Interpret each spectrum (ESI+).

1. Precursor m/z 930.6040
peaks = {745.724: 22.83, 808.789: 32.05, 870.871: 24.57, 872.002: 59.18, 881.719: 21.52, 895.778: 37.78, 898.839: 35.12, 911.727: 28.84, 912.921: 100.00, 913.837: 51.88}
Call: Ion formula probably C49H89NO13P+. Much of the strong signal is not assigned to this ion. It comes off at 52.6 min.

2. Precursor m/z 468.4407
peaks = {102.091: 1.54, 123.117: 2.89, 184.169: 1.45, 311.294: (18.54, "C20H39O2+"), 328.321: (19.35, "C20H42NO2+"), 368.352: (84.52, "C23H46NO2+"), 394.368: 1.06, 412.378: 3.12, 468.440: (100.00, "precursor")}
Call: Ion formula probably C29H58NO3+. It comes off at 52.9 min.
Possible structures for C29H57NO3 [M+H]+ (probability): CCCCCCCCCCCCCCCCCC(=O)OCCN1C(C)(C)CC(O)CC1(C)C, p=0.40; other, p=0.60

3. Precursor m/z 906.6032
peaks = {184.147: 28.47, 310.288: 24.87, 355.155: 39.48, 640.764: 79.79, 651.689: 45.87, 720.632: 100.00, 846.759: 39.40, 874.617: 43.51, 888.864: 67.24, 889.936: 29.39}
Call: The ion is C47H89NO13P+. Another ion of the same compound would help confirm this. It comes off at 53.1 min.

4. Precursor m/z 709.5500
peaks = {184.077: (100.00, "C12H10NO+"), 185.022: 34.74, 186.023: 18.15, 186.932: 1.81}
Call: Likely the lipid PC 29:0 (C37H74NO8P, [M+NH4]+). It comes off at 53.1 min.

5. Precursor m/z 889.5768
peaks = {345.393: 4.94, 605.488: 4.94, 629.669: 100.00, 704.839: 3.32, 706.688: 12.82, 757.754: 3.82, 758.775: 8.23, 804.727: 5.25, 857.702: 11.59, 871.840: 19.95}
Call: The ion is C47H86O13P+. A better scan would help confirm this. Much of the strong signal is not assigned to this ion. It comes off at 53.1 min.

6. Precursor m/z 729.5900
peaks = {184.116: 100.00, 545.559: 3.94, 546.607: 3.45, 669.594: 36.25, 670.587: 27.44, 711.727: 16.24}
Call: Ion formula probably C41H82N2O6P+. A better scan would help confirm this. Much of the strong signal is not assigned to this ion. It comes off at 53.1 min.

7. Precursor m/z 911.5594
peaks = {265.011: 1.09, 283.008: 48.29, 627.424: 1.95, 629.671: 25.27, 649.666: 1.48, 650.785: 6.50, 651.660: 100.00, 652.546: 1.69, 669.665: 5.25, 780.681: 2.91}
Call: Ion formula probably C47H85NaO13P+. A better scan would help confirm this. Much of the strong signal is not assigned to this ion. It comes off at 53.2 min.

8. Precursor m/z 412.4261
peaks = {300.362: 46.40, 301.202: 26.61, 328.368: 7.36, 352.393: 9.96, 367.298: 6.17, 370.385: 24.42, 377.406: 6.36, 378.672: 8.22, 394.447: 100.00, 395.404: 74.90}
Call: Ion formula probably C25H54N3O+. A better scan would help confirm this. It comes off at 53.3 min.

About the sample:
Sample origin: Homo sapiens
MS platform: LTQ Orbitrap Velos
Time: 24 h
Treatment: icMERS-CoV infection
Material: primary lung fibroblasts
Method: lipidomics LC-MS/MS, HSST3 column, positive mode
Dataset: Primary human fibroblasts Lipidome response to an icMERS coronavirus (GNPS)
